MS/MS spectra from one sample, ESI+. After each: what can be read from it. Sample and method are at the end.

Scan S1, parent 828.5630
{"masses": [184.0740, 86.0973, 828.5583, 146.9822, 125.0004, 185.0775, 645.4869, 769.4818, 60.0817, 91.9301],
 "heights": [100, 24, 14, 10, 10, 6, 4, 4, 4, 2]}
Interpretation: Probably PC 40:9, C48H78NO8P, as [M+H]+. Confidence 0.86. It comes off at 12.1 min.
Peak assignments: m/z 828.5583 C48H79NO8P+ (precursor); m/z 769.4818 C45H70O8P+ (C3H9N lost); m/z 125.0004 C2H6O4P+; m/z 86.0973 C5H12N+

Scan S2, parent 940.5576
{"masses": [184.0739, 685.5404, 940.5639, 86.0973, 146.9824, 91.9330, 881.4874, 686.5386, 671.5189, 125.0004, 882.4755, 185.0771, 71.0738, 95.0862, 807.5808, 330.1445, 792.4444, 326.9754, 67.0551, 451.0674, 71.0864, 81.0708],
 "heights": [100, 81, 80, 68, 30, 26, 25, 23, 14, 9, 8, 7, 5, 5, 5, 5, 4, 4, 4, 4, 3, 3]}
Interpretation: Losses from the precursor: C3H9N to 881.4874. By mass alone: 86.0973 C5H12N+. No formula scored well. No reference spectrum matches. It comes off at 11.9 min.

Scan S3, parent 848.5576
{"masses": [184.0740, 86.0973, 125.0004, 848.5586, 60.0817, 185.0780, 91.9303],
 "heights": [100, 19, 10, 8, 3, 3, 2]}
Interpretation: A weak lead: PC 38:4, C46H84NO8P, [M+K]+. Another ion of the same compound would help confirm this. Confidence 0.52. It comes off at 10.4 min.
Peak assignments: m/z 848.5586 C46H84KNO8P+ (precursor); m/z 86.0973 C5H12N+

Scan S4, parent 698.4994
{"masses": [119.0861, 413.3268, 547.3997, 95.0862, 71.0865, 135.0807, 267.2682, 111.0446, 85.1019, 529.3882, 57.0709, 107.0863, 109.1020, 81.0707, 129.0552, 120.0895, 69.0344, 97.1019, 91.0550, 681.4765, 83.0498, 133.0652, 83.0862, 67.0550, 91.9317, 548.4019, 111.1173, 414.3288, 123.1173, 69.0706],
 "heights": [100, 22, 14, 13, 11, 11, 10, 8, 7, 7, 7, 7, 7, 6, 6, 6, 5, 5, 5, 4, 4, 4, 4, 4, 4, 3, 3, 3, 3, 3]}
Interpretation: Tentatively CCCCCCCCCCCCCCCCCC(=O)OCC(O)C1OC(c2ccc(C)c(C)c2)OC2COC(c3ccc(C)c(C)c3)OC21 or a related isomer (C42H64O7, [M+NH4]+). Confidence 0.55. It comes off at 10.5 min.
Peak assignments: m/z 681.4765 C42H65O7+ (NH3 lost); m/z 547.3997 C33H55O6+; m/z 529.3882 C33H53O5+; m/z 413.3268 C24H45O5+; m/z 267.2682 C18H35O+; m/z 135.0807 C9H11O+; m/z 129.0552 C6H9O3+; m/z 119.0861 C9H11+; m/z 111.0446 C6H7O2+; m/z 109.1020 C8H13+; m/z 107.0863 C8H11+; m/z 97.1019 C7H13+; m/z 95.0862 C7H11+; m/z 91.0550 C7H7+; m/z 85.1019 C6H13+; m/z 83.0498 C5H7O+; m/z 81.0707 C6H9+; m/z 71.0865 C5H11+; m/z 69.0344 C4H5O+; m/z 57.0709 C4H9+
Ranked candidates for C42H64O7 [M+NH4]+: CCCCCCCCCCCCCCCCCC(=O)OCC(O)C1OC(c2ccc(C)c(C)c2)OC2COC(c3ccc(C)c(C)c3)OC21 (55%); none of these (45%)

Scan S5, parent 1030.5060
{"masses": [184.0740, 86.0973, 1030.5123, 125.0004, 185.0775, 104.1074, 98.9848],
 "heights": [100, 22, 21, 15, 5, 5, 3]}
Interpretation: By mass alone: 104.1074 C5H14NO+, 86.0973 C5H12N+. No formula scored well. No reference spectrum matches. It comes off at 10.4 min.

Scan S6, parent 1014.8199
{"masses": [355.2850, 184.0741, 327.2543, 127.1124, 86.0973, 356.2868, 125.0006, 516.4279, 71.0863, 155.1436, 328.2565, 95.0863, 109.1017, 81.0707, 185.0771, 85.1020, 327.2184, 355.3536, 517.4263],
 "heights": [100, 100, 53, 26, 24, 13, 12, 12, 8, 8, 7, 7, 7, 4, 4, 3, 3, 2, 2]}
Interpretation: By mass alone: 109.1017 C8H13+, 95.0863 C7H11+, 86.0973 C5H12N+, 71.0863 C5H11+. No formula scored well. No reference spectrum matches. It comes off at 10.5 min.

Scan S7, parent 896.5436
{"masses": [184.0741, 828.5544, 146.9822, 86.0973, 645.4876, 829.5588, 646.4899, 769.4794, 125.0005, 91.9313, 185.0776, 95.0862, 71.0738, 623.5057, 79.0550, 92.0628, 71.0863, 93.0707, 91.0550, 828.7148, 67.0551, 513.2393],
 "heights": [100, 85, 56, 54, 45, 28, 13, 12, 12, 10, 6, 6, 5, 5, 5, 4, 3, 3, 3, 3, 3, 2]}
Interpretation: By mass alone: 95.0862 C7H11+, 86.0973 C5H12N+. No formula scored well. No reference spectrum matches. It comes off at 11.9 min.

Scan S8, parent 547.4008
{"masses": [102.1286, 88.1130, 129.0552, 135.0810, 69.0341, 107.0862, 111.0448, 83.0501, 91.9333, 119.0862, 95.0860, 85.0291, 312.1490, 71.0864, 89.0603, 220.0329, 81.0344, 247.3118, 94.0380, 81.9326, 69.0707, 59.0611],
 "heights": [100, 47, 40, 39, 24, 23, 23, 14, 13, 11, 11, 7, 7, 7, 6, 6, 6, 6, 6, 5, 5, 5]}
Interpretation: By mass alone: 119.0862 C9H11+, 107.0862 C8H11+, 102.1286 C6H16N+, 95.0860 C7H11+, 89.0603 C4H9O2+, 88.1130 C5H14N+, 85.0291 C4H5O2+, 71.0864 C5H11+, 69.0707 C5H9+, 59.0611 C2H7N2+. No formula scored well. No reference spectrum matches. It comes off at 11.2 min.

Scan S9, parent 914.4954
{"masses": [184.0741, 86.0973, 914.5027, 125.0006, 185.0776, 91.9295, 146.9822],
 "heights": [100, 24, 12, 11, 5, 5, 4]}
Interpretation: Likely formula C48H78NO11P ([M+K]+, ion C48H78KNO11P+). Confidence 0.72. It comes off at 11.6 min.
Peak assignments: m/z 914.5027 C48H78KNO11P+ (precursor); m/z 86.0973 C5H12N+

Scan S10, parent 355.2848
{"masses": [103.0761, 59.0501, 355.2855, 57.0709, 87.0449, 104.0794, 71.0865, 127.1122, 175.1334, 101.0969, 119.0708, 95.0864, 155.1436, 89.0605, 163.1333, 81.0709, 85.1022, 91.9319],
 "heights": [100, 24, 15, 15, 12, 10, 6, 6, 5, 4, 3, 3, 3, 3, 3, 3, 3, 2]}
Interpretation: Ion formula C21H39O4+; adduct and structure open. This scan alone may not settle the call. Confidence 0.95. It comes off at 10.5 min.
Peak assignments: m/z 355.2855 C21H39O4+ (precursor); m/z 175.1334 C9H19O3+; m/z 127.1122 C8H15O+; m/z 103.0761 C5H11O2+; m/z 87.0449 C4H7O2+; m/z 71.0865 C5H11+; m/z 59.0501 C3H7O+; m/z 57.0709 C4H9+

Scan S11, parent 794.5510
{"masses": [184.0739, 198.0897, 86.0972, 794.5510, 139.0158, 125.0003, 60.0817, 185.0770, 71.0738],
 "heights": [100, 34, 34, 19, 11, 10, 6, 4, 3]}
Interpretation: By mass alone: 86.0972 C5H12N+, 60.0817 C3H10N+. No formula scored well. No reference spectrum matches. It comes off at 11.3 min.

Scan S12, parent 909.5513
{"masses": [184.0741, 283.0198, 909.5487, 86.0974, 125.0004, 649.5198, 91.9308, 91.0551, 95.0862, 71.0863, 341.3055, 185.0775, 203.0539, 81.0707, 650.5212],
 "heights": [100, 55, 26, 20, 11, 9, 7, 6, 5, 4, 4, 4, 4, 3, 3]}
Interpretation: By mass alone: 95.0862 C7H11+, 91.0551 C7H7+, 86.0974 C5H12N+. No formula scored well. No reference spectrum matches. It comes off at 12.2 min.

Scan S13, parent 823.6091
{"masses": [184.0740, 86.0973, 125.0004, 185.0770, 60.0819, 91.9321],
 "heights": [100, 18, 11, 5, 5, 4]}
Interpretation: Tentative composition C47H85NO8P+. It comes off at 12.0 min.

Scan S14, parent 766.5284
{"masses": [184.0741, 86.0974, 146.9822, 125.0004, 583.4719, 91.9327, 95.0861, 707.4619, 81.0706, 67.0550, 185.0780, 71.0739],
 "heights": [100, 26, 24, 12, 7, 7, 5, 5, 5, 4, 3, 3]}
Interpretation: A weak lead: PE 38:6, C43H74NO8P, [M+H]+. What was isolated is the M+2 isotope of that ion. Confidence 0.53. It comes off at 12.0 min.

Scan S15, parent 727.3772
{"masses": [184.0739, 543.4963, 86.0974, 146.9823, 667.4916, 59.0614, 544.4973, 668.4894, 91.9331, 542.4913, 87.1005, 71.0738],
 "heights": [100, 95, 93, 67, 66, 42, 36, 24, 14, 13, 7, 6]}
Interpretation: By mass alone: 86.0974 C5H12N+, 59.0614 C2H7N2+. No formula scored well. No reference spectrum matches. It comes off at 12.1 min.

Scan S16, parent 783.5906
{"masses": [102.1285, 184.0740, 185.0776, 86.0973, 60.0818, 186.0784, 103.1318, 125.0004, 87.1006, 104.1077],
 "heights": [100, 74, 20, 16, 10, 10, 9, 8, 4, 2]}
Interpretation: By mass alone: 102.1285 C6H16N+, 86.0973 C5H12N+, 60.0818 C3H10N+. No formula scored well. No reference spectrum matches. It comes off at 11.3 min.

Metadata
Organism or sample type: Homo sapiens
Instrument: Q-Exactive
Preparation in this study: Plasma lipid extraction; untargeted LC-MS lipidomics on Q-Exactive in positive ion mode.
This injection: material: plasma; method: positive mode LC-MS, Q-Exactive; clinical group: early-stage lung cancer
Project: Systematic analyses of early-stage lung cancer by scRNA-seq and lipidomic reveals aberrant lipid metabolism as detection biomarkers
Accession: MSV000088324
